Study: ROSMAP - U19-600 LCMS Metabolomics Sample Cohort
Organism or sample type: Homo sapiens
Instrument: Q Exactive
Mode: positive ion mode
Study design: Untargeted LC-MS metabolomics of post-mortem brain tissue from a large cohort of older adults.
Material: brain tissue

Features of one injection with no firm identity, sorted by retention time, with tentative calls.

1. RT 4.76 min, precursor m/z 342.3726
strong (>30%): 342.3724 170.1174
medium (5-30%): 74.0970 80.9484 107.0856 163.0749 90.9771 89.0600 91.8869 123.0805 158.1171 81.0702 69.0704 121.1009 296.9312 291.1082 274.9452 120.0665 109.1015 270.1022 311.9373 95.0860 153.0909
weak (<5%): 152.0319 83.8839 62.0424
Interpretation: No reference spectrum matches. No confident formula. By mass alone: 123.0805 C8H11O+, 121.1009 C9H13+, 109.1015 C8H13+, 107.0856 C8H11+, 95.0860 C7H11+, 89.0600 C4H9O2+, 81.0702 C6H9+, 74.0970 C4H12N+, 69.0704 C5H9+.

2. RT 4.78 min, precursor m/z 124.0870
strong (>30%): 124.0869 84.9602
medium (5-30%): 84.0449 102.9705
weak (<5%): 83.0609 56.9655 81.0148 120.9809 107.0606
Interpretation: Ion formula probably C6H10N3+. This scan alone may not settle the call.

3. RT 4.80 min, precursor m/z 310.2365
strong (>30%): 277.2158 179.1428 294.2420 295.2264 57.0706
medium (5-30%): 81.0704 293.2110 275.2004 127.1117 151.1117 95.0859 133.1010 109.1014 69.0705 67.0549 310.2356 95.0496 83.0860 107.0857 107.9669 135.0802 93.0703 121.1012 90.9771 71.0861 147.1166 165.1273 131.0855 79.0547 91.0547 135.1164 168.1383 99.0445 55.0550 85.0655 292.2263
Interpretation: Ion formula probably C18H32NO3+. Estimated probability 0.81.
Peaks: 55.0550 = C4H7+; 57.0706 = C4H9+; 67.0549 = C5H7+; 69.0705 = C5H9+; 71.0861 = C5H11+; 79.0547 = C6H7+; 81.0704 = C6H9+; 83.0860 = C6H11+; 85.0655 = C5H9O+; 91.0547 = C7H7+; 93.0703 = C7H9+; 95.0496 = C6H7O+; 95.0859 = C7H11+; 99.0445 = C5H7O2+; 107.0857 = C8H11+; 109.1014 = C8H13+; 121.1012 = C9H13+; 127.1117 = C8H15O+; 131.0855 = C10H11+; 133.1010 = C10H13+; 135.0802 = C9H11O+; 135.1164 = C10H15+; 147.1166 = C11H15+; 151.1117 = C10H15O+; 165.1273 = C11H17O+; 168.1383 = C10H18NO+; 179.1428 = C12H19O+; 275.2004 = C18H27O2+; 293.2110 = C18H29O3+; 310.2356 = C18H32NO3+ (precursor)

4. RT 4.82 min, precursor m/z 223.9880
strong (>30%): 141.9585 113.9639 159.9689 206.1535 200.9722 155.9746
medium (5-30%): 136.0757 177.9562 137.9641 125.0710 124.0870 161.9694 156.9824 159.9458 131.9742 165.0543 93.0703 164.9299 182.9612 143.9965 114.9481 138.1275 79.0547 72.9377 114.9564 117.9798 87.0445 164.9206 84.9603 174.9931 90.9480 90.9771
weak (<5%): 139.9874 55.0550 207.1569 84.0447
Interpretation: Likely inorganic or metal-containing ion. Estimated probability 0.80.

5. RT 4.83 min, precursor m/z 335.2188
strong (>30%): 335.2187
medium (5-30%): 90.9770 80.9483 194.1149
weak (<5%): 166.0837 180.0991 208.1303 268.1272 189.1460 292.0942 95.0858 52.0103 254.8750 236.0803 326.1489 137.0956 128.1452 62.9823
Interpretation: The ion is C18H32NaO4+. This ion alone may not settle the call.

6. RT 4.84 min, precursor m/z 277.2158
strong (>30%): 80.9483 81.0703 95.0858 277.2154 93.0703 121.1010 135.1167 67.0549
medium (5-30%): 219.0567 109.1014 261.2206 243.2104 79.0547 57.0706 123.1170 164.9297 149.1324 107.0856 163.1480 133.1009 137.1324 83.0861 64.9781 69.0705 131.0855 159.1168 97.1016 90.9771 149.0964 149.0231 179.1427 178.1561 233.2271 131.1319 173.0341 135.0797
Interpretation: The ion is C18H29O2+. Estimated probability 1.00.
Peaks: 57.0706 = C4H9+; 67.0549 = C5H7+; 69.0705 = C5H9+; 79.0547 = C6H7+; 81.0703 = C6H9+; 83.0861 = C6H11+; 93.0703 = C7H9+; 95.0858 = C7H11+; 97.1016 = C7H13+; 107.0856 = C8H11+; 109.1014 = C8H13+; 121.1010 = C9H13+; 123.1170 = C9H15+; 131.0855 = C10H11+; 133.1009 = C10H13+; 135.0797 = C9H11O+; 135.1167 = C10H15+; 137.1324 = C10H17+; 149.0964 = C10H13O+; 149.1324 = C11H17+; 159.1168 = C12H15+; 163.1480 = C12H19+; 179.1427 = C12H19O+; 233.2271 = C17H29+; 277.2154 = C18H29O2+ (precursor)

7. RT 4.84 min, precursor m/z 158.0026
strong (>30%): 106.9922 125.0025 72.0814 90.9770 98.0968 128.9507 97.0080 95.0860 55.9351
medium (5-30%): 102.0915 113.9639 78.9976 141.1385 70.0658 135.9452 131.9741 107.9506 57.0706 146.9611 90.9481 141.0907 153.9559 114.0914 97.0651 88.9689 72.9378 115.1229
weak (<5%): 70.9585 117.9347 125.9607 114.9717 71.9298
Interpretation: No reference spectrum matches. No confident formula.

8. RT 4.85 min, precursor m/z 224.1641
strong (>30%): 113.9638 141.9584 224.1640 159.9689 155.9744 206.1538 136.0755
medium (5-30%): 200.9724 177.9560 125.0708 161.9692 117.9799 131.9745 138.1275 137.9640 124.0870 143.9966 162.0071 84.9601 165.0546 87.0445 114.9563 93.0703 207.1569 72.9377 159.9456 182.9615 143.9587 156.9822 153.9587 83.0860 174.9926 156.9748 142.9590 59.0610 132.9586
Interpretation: The ion is C13H22NO2+. This scan alone may not settle the call. Much of the strong signal is not assigned to this ion.

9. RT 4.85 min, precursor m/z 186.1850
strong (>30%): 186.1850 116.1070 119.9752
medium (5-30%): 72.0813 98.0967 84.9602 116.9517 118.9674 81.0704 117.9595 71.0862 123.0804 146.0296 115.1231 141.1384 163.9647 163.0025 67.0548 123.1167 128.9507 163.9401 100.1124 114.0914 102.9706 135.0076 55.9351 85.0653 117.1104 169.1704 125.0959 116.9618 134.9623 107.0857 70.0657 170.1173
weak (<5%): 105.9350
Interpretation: The ion is C11H24NO+.

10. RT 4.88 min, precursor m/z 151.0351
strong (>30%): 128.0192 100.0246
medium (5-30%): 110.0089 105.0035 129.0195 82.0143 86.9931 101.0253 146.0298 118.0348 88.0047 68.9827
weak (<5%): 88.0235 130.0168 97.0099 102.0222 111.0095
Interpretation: Reads as magnesium adduct ion (MgC5H7N2O2+). Estimated probability 0.79.

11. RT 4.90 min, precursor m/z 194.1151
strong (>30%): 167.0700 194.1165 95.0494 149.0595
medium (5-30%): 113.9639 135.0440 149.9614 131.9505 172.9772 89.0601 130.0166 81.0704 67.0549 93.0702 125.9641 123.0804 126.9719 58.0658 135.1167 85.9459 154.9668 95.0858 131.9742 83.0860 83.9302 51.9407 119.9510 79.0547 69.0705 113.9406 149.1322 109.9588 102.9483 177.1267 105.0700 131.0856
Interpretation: The ion is C9H17NNaO2+. This ion alone may not settle the call. Much of the strong signal is not assigned to this ion.

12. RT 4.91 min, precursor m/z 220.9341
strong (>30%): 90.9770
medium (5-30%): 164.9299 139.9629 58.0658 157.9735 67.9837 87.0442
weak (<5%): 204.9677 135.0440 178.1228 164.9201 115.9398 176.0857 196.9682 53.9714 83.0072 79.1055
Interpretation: Likely inorganic or metal-containing ion. Estimated probability 0.80.

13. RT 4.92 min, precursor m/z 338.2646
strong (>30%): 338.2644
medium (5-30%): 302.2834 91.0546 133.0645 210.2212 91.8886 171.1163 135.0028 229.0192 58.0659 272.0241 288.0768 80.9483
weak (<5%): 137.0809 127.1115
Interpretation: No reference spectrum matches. No confident formula. By mass alone: 137.0809 C5H13O4+, 133.0645 C9H9O+, 127.1115 C8H15O+, 91.0546 C7H7+.

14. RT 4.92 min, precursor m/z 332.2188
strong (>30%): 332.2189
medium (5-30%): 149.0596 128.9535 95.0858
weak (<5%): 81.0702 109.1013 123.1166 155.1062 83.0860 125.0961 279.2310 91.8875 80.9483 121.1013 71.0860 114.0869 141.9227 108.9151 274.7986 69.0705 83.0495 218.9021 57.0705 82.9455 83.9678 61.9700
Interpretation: Ion formula probably C18H31NNaO3+. This scan alone may not settle the call. Estimated probability 0.79.
Peaks: 57.0705 = C4H9+; 69.0705 = C5H9+; 71.0860 = C5H11+; 81.0702 = C6H9+; 83.0495 = C5H7O+; 83.0860 = C6H11+; 95.0858 = C7H11+; 109.1013 = C8H13+; 121.1013 = C9H13+; 123.1166 = C9H15+; 125.0961 = C8H13O+; 149.0596 = C9H9O2+; 155.1062 = C9H15O2+; 332.2189 = C18H31NNaO3+ (precursor)

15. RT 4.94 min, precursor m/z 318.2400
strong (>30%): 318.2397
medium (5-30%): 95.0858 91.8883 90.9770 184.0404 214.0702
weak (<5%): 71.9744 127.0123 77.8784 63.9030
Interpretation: The ion is C18H33NNaO2+. This ion alone may not settle the call.
